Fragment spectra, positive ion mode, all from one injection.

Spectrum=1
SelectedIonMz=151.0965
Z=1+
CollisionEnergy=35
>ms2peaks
42.034 | 3
45.033 | 100 C2H5O+
89.059 | 7 C4H9O2+ (piece *CCOCCO)
END
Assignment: [M+H]+ of C6H14O4, probably Triethylene glycol, OCCOCCOCCO. Class: Organooxygen compounds. RT 597 s.
Structure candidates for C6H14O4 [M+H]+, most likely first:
  Triethylene glycol, OCCOCCOCCO (0.77)
  none of these (0.23)

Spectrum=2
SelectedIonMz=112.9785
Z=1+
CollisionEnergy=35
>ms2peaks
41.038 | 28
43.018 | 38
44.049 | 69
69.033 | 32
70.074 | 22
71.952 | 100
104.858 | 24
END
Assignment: No formula scored well. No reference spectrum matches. RT 598 s.

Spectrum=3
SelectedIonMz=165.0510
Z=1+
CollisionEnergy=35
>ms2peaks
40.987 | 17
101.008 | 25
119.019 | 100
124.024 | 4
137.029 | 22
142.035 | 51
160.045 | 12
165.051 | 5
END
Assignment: Reads as magnesium adduct ion (MgC6H9N2O2+). RT 597 s.

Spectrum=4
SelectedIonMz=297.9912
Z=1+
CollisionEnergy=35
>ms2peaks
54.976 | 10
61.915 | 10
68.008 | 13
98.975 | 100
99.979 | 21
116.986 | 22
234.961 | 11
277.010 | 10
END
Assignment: Reads as inorganic or metal-containing ion. RT 597 s.

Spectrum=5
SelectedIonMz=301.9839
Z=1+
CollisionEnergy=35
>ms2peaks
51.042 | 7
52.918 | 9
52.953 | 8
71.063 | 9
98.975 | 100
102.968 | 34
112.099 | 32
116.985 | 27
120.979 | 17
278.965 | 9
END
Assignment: Reads as inorganic or metal-containing ion. RT 597 s.

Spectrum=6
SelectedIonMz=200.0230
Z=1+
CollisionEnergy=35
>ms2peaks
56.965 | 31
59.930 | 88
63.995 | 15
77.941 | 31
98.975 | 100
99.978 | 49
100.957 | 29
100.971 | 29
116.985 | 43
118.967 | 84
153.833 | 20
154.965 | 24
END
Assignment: Reads as inorganic or metal-containing ion. RT 597 s.

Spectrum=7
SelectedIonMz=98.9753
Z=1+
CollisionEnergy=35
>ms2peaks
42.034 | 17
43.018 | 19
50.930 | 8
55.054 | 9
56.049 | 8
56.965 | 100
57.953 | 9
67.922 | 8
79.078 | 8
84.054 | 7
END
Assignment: Mass differences fit C2H2O to 56.965. No formula scored well. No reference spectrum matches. RT 598 s.

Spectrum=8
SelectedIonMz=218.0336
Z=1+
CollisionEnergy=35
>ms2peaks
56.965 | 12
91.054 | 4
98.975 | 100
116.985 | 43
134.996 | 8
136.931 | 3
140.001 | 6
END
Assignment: Reads as inorganic or metal-containing ion. RT 598 s.

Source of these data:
Sample origin: Homo sapiens
Mass spectrometer: Thermo Orbitrap Fusion Lumos Tribrid
Study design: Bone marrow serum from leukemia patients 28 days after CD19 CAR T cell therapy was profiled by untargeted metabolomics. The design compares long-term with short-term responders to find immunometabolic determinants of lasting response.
Time: day 28 after CAR T infusion
Material: bone marrow serum
Treatment: CD19 CAR T cell therapy
Clinical group: leukemia, short-term responder to CD19 CAR T therapy
Method: HILIC positive
Study: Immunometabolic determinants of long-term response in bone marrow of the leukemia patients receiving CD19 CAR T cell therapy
